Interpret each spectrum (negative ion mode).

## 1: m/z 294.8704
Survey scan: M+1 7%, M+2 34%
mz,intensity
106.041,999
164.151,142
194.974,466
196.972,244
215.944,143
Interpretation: Likely inorganic or metal-containing ion. Confidence 0.80. tR 244 s. Collision energy 77.

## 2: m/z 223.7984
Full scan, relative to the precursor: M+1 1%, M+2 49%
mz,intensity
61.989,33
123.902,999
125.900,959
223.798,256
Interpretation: Likely inorganic or metal-containing ion. Confidence 0.80. tR 245 s. Collision energy 77.

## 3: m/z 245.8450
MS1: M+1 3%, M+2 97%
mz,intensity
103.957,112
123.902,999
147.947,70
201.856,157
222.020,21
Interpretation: Likely inorganic or metal-containing ion. Confidence 0.80. tR 245 s. Collision energy 77.

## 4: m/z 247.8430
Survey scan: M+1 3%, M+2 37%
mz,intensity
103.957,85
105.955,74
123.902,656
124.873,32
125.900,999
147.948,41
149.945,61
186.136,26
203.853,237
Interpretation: Likely inorganic or metal-containing ion. Confidence 0.80. tR 245 s. Collision energy 77.

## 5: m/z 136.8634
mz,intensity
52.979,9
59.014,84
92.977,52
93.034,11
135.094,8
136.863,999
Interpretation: Likely inorganic or metal-containing ion. A better scan would help confirm this. Confidence 0.77. tR 246 s. Collision energy 77.

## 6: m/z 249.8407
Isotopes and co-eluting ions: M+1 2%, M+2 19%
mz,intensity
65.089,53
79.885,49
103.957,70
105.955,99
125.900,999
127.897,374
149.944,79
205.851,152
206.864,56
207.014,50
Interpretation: Likely inorganic or metal-containing ion. Confidence 0.80. tR 246 s. Collision energy 77.

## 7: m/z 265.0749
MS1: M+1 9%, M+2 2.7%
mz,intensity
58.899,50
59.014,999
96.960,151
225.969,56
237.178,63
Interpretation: Ion formula C10H17O6S-; adduct and structure open. A better scan would help confirm this. Confidence 0.93. tR 246 s. Collision energy 77.
Peak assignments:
- 59.014 C2H3O2-
- 96.960 HO4S- loss of C10H16O2

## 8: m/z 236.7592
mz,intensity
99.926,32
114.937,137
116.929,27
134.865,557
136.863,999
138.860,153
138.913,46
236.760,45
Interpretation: Likely inorganic or metal-containing ion. Confidence 0.80. tR 246 s. Collision energy 77.

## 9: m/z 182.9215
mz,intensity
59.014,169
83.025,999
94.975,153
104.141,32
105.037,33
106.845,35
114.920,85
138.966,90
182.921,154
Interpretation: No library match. Formula: undetermined. tR 246 s. Collision energy 77.

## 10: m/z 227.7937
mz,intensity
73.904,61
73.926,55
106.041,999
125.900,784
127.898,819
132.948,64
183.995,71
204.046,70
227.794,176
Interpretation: Likely inorganic or metal-containing ion. Confidence 0.80. tR 246 s. Collision energy 77.

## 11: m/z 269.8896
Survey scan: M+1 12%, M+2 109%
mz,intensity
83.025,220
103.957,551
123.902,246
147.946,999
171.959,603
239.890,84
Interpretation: Likely inorganic or metal-containing ion. Confidence 0.80. tR 246 s. Collision energy 77.

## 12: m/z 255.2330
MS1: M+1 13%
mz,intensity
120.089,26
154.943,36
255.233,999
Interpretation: Tentative composition C16H31O2-. A better scan would help confirm this. tR 247 s. Collision energy 77.

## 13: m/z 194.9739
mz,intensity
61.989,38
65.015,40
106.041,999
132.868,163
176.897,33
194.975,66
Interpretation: Likely inorganic or metal-containing ion. A better scan would help confirm this. Confidence 0.78. The spectrum may be mixed. tR 247 s. Collision energy 77.

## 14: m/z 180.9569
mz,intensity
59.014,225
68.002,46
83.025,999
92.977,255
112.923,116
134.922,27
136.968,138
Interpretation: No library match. Formula: undetermined. The spectrum may be mixed. tR 247 s. Collision energy 77.

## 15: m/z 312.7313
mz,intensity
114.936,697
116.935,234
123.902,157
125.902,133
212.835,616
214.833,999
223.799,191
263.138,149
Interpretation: Likely inorganic or metal-containing ion. Confidence 0.80. tR 247 s. Collision energy 77.

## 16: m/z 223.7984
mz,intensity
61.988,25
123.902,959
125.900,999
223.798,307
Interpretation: Likely inorganic or metal-containing ion. Confidence 0.80. tR 248 s. Collision energy 77.

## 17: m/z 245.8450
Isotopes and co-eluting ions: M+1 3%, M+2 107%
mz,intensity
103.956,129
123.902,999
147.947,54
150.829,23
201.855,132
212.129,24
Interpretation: Likely inorganic or metal-containing ion. Confidence 0.80. tR 249 s. Collision energy 77.

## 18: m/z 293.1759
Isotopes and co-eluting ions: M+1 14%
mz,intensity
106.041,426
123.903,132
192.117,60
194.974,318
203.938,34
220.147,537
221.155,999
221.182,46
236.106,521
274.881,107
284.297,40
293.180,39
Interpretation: Likely CC(C)(C)C1=CC(O)(CCC(=O)O)C=C(C(C)(C)C)C1=O (C17H26O4, [M-H]-). Likely class: Prenol lipids. A better scan would help confirm this. Confidence 0.83. tR 249 s. Collision energy 77.
Possible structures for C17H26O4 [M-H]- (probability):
- CC(C)(C)C1=CC(O)(CCC(=O)O)C=C(C(C)(C)C)C1=O: 0.83
- none of these: 0.17
Peak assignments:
- 220.147 C14H20O2-•
- 221.155 C14H21O2- from *C1(O)C=C(C(C)(C)C)C(=O)C(C(C)(C)C)=C1
- 236.106 C13H16O4-•

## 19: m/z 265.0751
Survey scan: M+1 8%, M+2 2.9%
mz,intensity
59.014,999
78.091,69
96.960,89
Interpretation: C10H17O6S-; most likely C10H18O6S as [M-H]-. No structure assigned. Confidence 0.75. tR 249 s. Collision energy 77.
Peak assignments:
- 59.014 C2H3O2-
- 96.960 HO4S- loss of C10H16O2

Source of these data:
Mass spectrometer: Thermo Orbitrap Exploris 240
Run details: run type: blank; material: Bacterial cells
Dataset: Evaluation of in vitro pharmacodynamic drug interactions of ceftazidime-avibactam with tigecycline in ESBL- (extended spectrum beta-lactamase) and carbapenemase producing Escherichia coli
